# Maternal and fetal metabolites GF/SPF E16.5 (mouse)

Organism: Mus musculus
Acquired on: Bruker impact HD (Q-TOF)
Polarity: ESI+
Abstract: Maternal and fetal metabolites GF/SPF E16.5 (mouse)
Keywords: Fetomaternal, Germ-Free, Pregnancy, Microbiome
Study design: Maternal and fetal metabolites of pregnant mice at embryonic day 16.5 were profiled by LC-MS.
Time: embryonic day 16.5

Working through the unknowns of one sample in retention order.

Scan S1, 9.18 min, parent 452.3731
83.0853 2 C6H11+
85.0276 15 C4H5O2+
86.0321 1
95.0834 1
97.0998 1 C7H13+
107.0869 1
123.1144 1
144.1005 3 C7H14NO2+
175.1452 1
241.1448 1
291.2693 1
309.2078 1
450.3676 1
452.3732 100
-> Best ion formula, uncertain: C27H50NO4+. A better scan would help confirm this.

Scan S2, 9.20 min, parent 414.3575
85.0277 23 C4H5O2+
109.0979 2
144.1067 4
184.0716 1
253.2517 1 C17H33O+
307.0848 1
337.1999 2
355.2823 9 C21H39O4+ loss of C3H9N
359.2569 1
368.8869 2
371.2680 2
375.8723 1
412.2234 2
414.3571 100 precursor
-> Best ion formula, uncertain: C24H48NO4+.

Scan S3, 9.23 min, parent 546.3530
86.0946 3 C5H12N+
104.1062 29 C5H14NO+
105.1089 2
146.9805 6 C2H5NaO4P+
184.0721 5
341.3031 6 C21H41O3+
487.2795 50 C23H45NaO7P+ loss of C3H9N
488.2828 10
506.3611 3 C26H53NO6P+ loss of HNaO
543.3448 29
543.8461 20
544.3478 7
546.3526 100
-> Likely the lipid LPC 18:0 (C26H54NO7P, [M+Na]+).

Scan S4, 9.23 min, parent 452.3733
85.0272 18 C4H5O2+
97.1026 1
123.1165 1 C9H15+
147.1161 1 C11H15+
161.1296 1
204.1890 1
273.2600 1
296.9340 1
305.2267 1
445.7802 1
452.3732 100 precursor
-> Best ion formula, uncertain: C27H50NO4+.

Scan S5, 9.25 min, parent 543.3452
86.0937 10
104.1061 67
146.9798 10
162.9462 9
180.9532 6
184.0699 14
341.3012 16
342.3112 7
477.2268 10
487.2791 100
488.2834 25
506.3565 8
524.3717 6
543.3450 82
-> Precursor loses C4H8 to 487.2791. By mass alone: 104.1061 C5H14NO+. Often a marker: 104.1061 (choline); isomers are possible. No formula scored well. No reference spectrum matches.

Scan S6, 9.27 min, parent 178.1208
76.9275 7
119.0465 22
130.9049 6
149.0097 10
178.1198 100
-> Best ion formula, uncertain: C11H16NO+. A better scan would help confirm this.

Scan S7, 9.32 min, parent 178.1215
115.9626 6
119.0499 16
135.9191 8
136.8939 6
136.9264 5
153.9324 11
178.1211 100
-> Ion formula C11H16NO+; adduct and structure open. A better scan would help confirm this.

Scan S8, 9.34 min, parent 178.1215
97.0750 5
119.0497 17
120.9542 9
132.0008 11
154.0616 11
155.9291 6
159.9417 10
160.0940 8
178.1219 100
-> Ion formula C11H16NO+; adduct and structure open. A better scan would help confirm this.

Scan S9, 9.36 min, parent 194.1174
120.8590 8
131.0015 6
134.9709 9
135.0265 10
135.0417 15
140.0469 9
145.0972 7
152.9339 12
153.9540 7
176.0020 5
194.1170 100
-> Best ion formula, uncertain: C11H16NO2+.

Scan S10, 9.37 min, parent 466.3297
89.0588 3
142.0257 4 C2H9NO4P+
155.0081 6 C3H8O5P+
184.0734 6
283.1750 6
294.3145 54 C20H40N+
295.3178 15
312.3222 18 C20H42NO+
392.2812 6
393.3006 4
423.2912 4
425.3183 5
448.3184 6 C23H47NO5P+ loss of H2O
466.3286 100
-> A weak lead: LPE O-18:1, C23H48NO6P, [M+H]+.

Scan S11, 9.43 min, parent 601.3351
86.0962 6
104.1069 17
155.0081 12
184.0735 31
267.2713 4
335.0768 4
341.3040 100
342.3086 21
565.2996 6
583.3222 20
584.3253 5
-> Precursor loses H2O to 583.3222. By mass alone: 104.1069 C5H14NO+, 86.0962 C5H12N+. Often a marker: 104.1069 (choline); isomers are possible. No formula scored well. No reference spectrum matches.

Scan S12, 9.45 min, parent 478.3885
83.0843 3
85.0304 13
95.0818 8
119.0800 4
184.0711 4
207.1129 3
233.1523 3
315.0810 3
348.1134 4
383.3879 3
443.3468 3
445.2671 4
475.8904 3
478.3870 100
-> Best ion formula, uncertain: C29H52NO4+.

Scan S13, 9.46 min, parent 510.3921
86.0954 14 C5H12N+
104.1066 56 C5H14NO+
105.0734 3
125.0000 17 C2H6O4P+
133.0868 5
166.0586 3
183.0398 4 C5H12O5P+
184.0718 33 C5H15NO4P+
185.0801 7
240.0969 7 C8H19NO5P+
404.2109 3
473.1925 3
508.3751 59
510.3897 100 precursor
-> Ion formula C26H57NO6P+; adduct and structure open.

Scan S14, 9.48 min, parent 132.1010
86.0734 6
86.0958 100 C5H12N+ loss of CH2O2
88.9986 7
89.9067 6
101.0112 9
108.9557 6
111.0206 32
114.0951 7
121.9653 8
132.1019 91 precursor
-> [M+H]+ of C6H13NO2; a weak lead is Leucine, CC(C)CC(N)C(=O)O or something close to it. A better scan would help confirm this.
Possible structures for C6H13NO2 [M+H]+ (probability): Leucine, CC(C)CC(N)C(=O)O, p=59% | Isoleucine, CCC(C)C(N)C(=O)O, p=5% | other, p=36%

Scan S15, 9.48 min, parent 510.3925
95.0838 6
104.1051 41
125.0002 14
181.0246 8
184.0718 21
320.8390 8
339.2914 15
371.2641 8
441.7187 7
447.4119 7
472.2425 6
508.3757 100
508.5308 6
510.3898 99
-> Best ion formula, uncertain: C26H57NO6P+.
